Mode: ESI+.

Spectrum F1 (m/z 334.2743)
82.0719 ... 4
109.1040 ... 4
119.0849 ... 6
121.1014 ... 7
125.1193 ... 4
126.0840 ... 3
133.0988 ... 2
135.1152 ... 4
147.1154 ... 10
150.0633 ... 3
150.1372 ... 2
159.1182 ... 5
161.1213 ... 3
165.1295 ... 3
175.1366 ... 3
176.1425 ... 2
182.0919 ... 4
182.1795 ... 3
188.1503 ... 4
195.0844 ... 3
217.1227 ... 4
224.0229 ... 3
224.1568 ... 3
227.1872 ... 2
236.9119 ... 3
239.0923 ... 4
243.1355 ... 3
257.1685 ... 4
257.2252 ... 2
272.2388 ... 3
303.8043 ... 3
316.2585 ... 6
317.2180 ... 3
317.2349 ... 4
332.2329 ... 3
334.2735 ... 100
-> Ion formula C21H36NO2+; adduct and structure open. Eluted at 4.2 min.

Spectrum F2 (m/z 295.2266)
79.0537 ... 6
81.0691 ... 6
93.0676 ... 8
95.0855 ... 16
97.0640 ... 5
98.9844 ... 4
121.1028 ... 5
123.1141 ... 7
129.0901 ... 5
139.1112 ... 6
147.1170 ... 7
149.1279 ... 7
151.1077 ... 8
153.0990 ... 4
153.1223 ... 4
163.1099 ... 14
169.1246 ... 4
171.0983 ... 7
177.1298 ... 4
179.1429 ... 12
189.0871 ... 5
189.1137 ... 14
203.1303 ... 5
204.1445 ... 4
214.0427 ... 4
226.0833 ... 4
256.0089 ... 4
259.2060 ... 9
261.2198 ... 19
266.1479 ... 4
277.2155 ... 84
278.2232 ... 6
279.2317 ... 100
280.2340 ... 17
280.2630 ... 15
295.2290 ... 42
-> Ion formula C18H31O3+; adduct and structure open. Eluted at 4.1 min.

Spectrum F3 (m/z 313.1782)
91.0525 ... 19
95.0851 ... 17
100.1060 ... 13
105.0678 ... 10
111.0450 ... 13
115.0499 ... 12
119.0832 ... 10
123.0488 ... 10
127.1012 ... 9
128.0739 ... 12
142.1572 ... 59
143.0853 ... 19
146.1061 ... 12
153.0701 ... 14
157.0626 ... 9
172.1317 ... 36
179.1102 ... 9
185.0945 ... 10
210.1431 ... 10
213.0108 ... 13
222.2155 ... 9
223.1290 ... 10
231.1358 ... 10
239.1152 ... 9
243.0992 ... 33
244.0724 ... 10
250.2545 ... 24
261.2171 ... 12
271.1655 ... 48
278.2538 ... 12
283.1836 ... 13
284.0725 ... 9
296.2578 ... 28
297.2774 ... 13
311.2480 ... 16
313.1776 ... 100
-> Ion formula probably C20H25O3+. The call may need more than this one scan. Some main peaks are unassigned, so the spectrum may be mixed. Eluted at 3.2 min.

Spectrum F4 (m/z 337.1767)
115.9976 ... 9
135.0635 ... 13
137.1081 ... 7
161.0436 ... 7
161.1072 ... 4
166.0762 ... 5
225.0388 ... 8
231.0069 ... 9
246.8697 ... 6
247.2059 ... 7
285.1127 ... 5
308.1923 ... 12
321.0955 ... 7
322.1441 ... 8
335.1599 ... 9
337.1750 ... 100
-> Ion formula C20H26NaO3+; adduct and structure open. This ion alone may not settle the call. Eluted at 4.3 min.

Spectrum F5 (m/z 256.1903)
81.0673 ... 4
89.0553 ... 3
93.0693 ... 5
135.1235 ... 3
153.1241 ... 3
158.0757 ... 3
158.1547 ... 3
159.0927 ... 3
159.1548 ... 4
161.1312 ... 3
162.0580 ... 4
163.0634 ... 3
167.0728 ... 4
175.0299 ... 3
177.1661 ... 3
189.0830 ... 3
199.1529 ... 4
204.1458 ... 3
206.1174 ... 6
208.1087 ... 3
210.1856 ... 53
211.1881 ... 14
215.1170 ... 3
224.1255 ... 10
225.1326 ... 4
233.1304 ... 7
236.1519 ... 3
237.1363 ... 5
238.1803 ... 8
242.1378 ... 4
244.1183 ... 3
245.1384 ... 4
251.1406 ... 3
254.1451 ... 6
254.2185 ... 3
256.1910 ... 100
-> Ion formula probably C14H26NO3+. Eluted at 3.9 min.

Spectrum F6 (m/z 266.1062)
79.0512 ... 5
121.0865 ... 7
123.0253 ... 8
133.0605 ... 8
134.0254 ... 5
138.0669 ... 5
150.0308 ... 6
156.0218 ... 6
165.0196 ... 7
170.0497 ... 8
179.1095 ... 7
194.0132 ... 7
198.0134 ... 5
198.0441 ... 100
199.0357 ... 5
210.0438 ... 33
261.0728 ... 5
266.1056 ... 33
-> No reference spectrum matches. No confident formula. Mass differences fit C4H8 to 210.0438, C5H8 to 198.0441. Eluted at 3.2 min.

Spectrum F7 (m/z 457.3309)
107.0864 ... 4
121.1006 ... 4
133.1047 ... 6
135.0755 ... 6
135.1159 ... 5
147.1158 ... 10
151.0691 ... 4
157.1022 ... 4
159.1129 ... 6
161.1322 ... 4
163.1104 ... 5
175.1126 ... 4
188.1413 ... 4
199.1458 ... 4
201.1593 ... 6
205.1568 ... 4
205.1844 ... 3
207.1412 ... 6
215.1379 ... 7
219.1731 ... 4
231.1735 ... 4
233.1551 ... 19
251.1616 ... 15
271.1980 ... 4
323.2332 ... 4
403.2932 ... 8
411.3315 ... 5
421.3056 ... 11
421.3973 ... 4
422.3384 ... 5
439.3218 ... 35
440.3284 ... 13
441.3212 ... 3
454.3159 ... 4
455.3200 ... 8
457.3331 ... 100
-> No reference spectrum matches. No confident formula. By mass alone: 161.1322 C12H17+, 147.1158 C11H15+, 135.1159 C10H15+, 121.1006 C9H13+. Eluted at 3.8 min.

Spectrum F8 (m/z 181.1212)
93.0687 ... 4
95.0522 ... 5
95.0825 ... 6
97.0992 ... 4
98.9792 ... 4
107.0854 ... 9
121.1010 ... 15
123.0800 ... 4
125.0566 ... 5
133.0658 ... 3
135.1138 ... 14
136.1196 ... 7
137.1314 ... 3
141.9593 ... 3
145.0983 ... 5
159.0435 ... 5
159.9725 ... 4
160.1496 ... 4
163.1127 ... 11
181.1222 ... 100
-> Ion formula C11H17O2+; adduct and structure open. A better scan would help confirm this. Eluted at 3.3 min.

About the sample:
Organism: Homo sapiens
MS platform: maXis
Study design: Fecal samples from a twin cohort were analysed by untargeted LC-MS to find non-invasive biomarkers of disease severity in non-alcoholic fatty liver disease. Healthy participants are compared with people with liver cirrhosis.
Sample metadata: extract: methanol-water (1:1); method: reverse phase C18, ESI positive, maXis II; material: feces; clinical group: healthy
Study: twin study
Keywords: fecal, NAFLD, twins
